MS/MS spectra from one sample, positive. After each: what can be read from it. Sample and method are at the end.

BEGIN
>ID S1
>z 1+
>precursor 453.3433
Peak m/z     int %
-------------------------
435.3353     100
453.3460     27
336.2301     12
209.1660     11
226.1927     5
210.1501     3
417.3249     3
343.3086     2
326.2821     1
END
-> [M+H]+ of C24H44N4O4; best candidate, uncertain: O=C1CCCCC(=O)NCCCCCCNC(=O)CCCCC(=O)NCCCCCCN1. Class: Lactams. (p = 0.64). Eluted at 79.0 min.
Peaks: 209.1660 C12H21N2O+ | 435.3353 C24H43N4O3+ loss of H2O | 453.3460 precursor
Ranked candidates for C24H44N4O4 [M+H]+: O=C1CCCCC(=O)NCCCCCCNC(=O)CCCCC(=O)NCCCCCCN1: 0.64 | O=C1CCCCCNC(=O)CCCCCNC(=O)CCCCCNC(=O)CCCCCN1: 0.08 | none of these: 0.28

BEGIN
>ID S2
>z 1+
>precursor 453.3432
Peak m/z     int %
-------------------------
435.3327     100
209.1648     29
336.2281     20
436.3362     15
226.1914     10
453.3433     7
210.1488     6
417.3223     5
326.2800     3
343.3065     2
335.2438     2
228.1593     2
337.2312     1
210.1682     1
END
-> [M+H]+ of C24H44N4O4; best candidate, uncertain: O=C1CCCCC(=O)NCCCCCCNC(=O)CCCCC(=O)NCCCCCCN1. Class: Lactams. (p = 0.65). Eluted at 81.8 min.
Peaks: 209.1648 C12H21N2O+ | 210.1488 C12H20NO2+ | 226.1914 C12H24N3O+ | 336.2281 C18H30N3O3+ loss of C6H15NO | 417.3223 C24H41N4O2+ loss of 2 H2O | 435.3327 C24H43N4O3+ loss of H2O | 453.3433 precursor
Ranked candidates for C24H44N4O4 [M+H]+: O=C1CCCCC(=O)NCCCCCCNC(=O)CCCCC(=O)NCCCCCCN1: 0.65 | O=C1CCCCCNC(=O)CCCCCNC(=O)CCCCCNC(=O)CCCCCN1: 0.08 | none of these: 0.27

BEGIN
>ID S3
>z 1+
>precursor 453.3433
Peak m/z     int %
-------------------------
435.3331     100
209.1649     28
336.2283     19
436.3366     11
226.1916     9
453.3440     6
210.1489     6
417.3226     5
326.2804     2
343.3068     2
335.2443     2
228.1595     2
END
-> [M+H]+ of C24H44N4O4; best candidate, uncertain: O=C1CCCCC(=O)NCCCCCCNC(=O)CCCCC(=O)NCCCCCCN1. Class: Lactams. (p = 0.65). Eluted at 79.7 min.
Peaks: 209.1649 C12H21N2O+ | 210.1489 C12H20NO2+ | 226.1916 C12H24N3O+ | 336.2283 C18H30N3O3+ loss of C6H15NO | 417.3226 C24H41N4O2+ loss of 2 H2O | 435.3331 C24H43N4O3+ loss of H2O | 453.3440 precursor
Ranked candidates for C24H44N4O4 [M+H]+: O=C1CCCCC(=O)NCCCCCCNC(=O)CCCCC(=O)NCCCCCCN1: 0.65 | O=C1CCCCCNC(=O)CCCCCNC(=O)CCCCCNC(=O)CCCCCN1: 0.08 | none of these: 0.27

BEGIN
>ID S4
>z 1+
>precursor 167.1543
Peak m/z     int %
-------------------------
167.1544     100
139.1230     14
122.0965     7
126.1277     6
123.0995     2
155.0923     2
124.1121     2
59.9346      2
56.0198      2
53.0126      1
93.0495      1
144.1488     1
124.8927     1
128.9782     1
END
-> Best ion formula, uncertain: C10H19N2+. The call may need more than this one scan. (p = 0.84). Eluted at 80.3 min.
Peaks: 53.0126 C2HN2+ loss of C8H18 | 122.0965 C8H12N+ loss of C2H7N | 124.1121 C8H14N+ loss of C2H5N | 126.1277 C8H16N+ loss of C2H3N | 139.1230 C8H15N2+ loss of C2H4 | 167.1544 precursor

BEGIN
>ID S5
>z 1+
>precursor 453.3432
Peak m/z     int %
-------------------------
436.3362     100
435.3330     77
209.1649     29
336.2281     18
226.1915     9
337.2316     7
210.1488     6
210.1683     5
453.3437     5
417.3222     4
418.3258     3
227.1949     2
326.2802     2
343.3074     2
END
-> Ion formula C24H45N4O4+; adduct and structure open. Class: Lactams. (p = 1.00). Eluted at 82.8 min.
Peaks: 209.1649 C12H21N2O+ | 210.1488 C12H20NO2+ | 226.1915 C12H24N3O+ | 336.2281 C18H30N3O3+ loss of C6H15NO | 417.3222 C24H41N4O2+ loss of 2 H2O | 435.3330 C24H43N4O3+ loss of H2O | 453.3437 precursor

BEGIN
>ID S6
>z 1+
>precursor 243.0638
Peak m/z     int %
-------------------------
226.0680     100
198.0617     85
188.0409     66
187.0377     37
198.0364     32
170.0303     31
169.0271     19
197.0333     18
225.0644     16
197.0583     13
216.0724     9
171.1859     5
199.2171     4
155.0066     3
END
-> Neutral losses: CH2O2 to 197.0583. No formula scored well. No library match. Eluted at 81.1 min.

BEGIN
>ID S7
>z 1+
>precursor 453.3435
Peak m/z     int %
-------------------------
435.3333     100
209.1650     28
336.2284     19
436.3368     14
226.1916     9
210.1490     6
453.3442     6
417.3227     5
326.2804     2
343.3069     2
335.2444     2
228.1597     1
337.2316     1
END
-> [M+H]+ of C24H44N4O4; best candidate, uncertain: O=C1CCCCC(=O)NCCCCCCNC(=O)CCCCC(=O)NCCCCCCN1. Class: Lactams. (p = 0.65). Eluted at 79.2 min.
Peaks: 209.1650 C12H21N2O+ | 210.1490 C12H20NO2+ | 226.1916 C12H24N3O+ | 336.2284 C18H30N3O3+ loss of C6H15NO | 417.3227 C24H41N4O2+ loss of 2 H2O | 435.3333 C24H43N4O3+ loss of H2O | 453.3442 precursor
Ranked candidates for C24H44N4O4 [M+H]+: O=C1CCCCC(=O)NCCCCCCNC(=O)CCCCC(=O)NCCCCCCN1: 0.65 | O=C1CCCCCNC(=O)CCCCCNC(=O)CCCCCNC(=O)CCCCCN1: 0.08 | none of these: 0.27

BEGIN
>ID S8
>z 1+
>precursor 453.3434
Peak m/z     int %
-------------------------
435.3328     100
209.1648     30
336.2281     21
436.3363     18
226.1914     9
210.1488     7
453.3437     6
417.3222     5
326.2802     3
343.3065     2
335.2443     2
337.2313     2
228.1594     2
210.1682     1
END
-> [M+H]+ of C24H44N4O4; best candidate, uncertain: O=C1CCCCC(=O)NCCCCCCNC(=O)CCCCC(=O)NCCCCCCN1. Class: Lactams. (p = 0.65). Eluted at 80.2 min.
Peaks: 209.1648 C12H21N2O+ | 210.1488 C12H20NO2+ | 226.1914 C12H24N3O+ | 336.2281 C18H30N3O3+ loss of C6H15NO | 417.3222 C24H41N4O2+ loss of 2 H2O | 435.3328 C24H43N4O3+ loss of H2O | 453.3437 precursor
Ranked candidates for C24H44N4O4 [M+H]+: O=C1CCCCC(=O)NCCCCCCNC(=O)CCCCC(=O)NCCCCCCN1: 0.65 | O=C1CCCCCNC(=O)CCCCCNC(=O)CCCCCNC(=O)CCCCCN1: 0.08 | none of these: 0.27

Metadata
Source given for the study: environmental samples
MS platform: LTQ Orbitrap Velos Pro
Study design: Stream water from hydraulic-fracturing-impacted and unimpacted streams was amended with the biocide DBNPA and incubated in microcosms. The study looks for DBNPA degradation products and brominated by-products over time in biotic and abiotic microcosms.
Time: day 14
Material: stream water
Microcosm type: abiotic
Treatment: DBNPA biocide
Setting: Laurel stream
Health: hydraulic fracturing impacted
Title: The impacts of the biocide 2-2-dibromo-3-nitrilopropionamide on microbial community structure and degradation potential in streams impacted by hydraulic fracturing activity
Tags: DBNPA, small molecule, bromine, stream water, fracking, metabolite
